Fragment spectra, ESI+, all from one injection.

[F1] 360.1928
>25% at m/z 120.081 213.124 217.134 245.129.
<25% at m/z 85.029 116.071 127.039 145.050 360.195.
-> [M+H]+ of C19H25N3O4; probably Phe-Pro-Pro, NC(Cc1ccccc1)C(=O)N1CCCC1C(=O)N1CCCC1C(=O)O or a near isomer. Class: Polypeptides. Elutes at 2.2 min.
Fragment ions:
  360.195 = C19H26N3O4+ precursor
  245.129 = C14H17N2O2+
  217.134 = C13H17N2O+
  213.124 = C10H17N2O3+
  145.050 = C6H9O4+
  127.039 = C6H7O3+
  120.081 = C8H10N+
  116.071 = C5H10NO2+
Chance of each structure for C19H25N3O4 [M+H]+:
  Phe-Pro-Pro, NC(Cc1ccccc1)C(=O)N1CCCC1C(=O)N1CCCC1C(=O)O: 74%
  not listed: 26%

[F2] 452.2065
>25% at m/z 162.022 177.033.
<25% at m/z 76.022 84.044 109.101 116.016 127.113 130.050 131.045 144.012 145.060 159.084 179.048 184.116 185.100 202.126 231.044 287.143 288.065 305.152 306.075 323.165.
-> Ion formula probably C18H34N3O8S+. Elutes at 2.2 min.
Fragment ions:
  306.075 = C10H16N3O6S+
  305.152 = C13H25N2O4S+
  287.143 = C13H23N2O3S+
  202.126 = C10H20NOS+
  185.100 = C10H17OS+
  184.116 = C10H18NS+
  179.048 = C5H11N2O3S+
  162.022 = C5H8NO3S+
  159.084 = C8H15OS+
  145.060 = C5H9N2O3+
  131.045 = C4H7N2O3+
  130.050 = C5H8NO3+
  109.101 = C8H13+
  84.044 = C4H6NO+
  76.022 = C2H6NS+

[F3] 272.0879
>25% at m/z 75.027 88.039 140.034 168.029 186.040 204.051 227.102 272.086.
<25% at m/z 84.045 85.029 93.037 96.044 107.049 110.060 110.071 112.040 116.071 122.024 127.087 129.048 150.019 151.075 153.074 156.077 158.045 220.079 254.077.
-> Ion C10H14N3O6+, likely [M+H]+ of C10H13N3O6; structure open. Class: Carboxylic acids and derivatives. Elutes at 0.6 min.
Fragment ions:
  272.086 = C10H14N3O6+ precursor
  254.077 = C10H12N3O5+ (loss of H2O)
  204.051 = C7H10NO6+ (loss of C3H4N2)
  186.040 = C7H8NO5+ (loss of C3H6N2O)
  168.029 = C7H6NO4+
  158.045 = C6H8NO4+
  156.077 = C6H10N3O2+
  151.075 = C9H11O2+
  150.019 = C7H4NO3+
  140.034 = C6H6NO3+
  127.087 = C6H11N2O+
  122.024 = C6H4NO2+
  116.071 = C5H10NO2+
  110.071 = C5H8N3+
  110.060 = C6H8NO+
  107.049 = C7H7O+
  96.044 = C5H6NO+
  88.039 = C3H6NO2+
  85.029 = C4H5O2+

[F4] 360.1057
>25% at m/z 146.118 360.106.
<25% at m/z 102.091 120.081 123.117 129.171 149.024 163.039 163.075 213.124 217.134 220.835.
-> By mass alone: 146.118 C7H16NO2+, 123.117 C9H15+, 120.081 C8H10N+, 102.091 C5H12NO+. Ranked ion formulas (unconfirmed): C14H22N3O4S2+, score 0.10. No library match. Elutes at 2.1 min.

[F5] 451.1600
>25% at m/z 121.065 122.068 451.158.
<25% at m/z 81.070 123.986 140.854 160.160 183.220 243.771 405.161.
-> Ion formula probably C17H32KO11+. Another ion of the same compound would help confirm this. Elutes at 2.0 min.
Fragment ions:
  451.158 = C17H32KO11+ precursor
  121.065 = C8H9O+
  81.070 = C6H9+

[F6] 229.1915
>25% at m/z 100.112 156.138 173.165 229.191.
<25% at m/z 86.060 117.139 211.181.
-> [M+H]+ of C12H24N2O2, probably N-[6-(propanoylamino)hexyl]propanamide, CCC(=O)NCCCCCCNC(=O)CC. Class: Carboxylic acids and derivatives. Elutes at 2.2 min.
Fragment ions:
  229.191 = C12H25N2O2+ precursor
  211.181 = C12H23N2O+ (loss of H2O)
  173.165 = C9H21N2O+ (piece *NCCCCCCNC(=O)CC)
  156.138 = C9H18NO+ (piece *CCCCCCNC(=O)CC)
  117.139 = C6H17N2+
  100.112 = C6H14N+
Chance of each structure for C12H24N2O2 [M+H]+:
  N-[6-(propanoylamino)hexyl]propanamide, CCC(=O)NCCCCCCNC(=O)CC: 74%
  not listed: 26%

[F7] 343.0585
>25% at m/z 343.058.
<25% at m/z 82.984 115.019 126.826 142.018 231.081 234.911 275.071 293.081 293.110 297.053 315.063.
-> Precursor loses CO to 315.063, CH2O2 to 297.053. No formula scored well. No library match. Elutes at 1.2 min.

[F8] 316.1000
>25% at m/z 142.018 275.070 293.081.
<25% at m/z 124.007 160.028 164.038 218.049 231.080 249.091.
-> Likely calcium adduct ion: CaC16H20O4+. Elutes at 1.2 min.

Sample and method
Organism: Cucumis melo
Acquired on: Q Exactive
Sample: time: 5 days; treatment: Pseudomonas 1606 plus Bacillus 3610; material: root, middle section
Dataset: bacterized roots
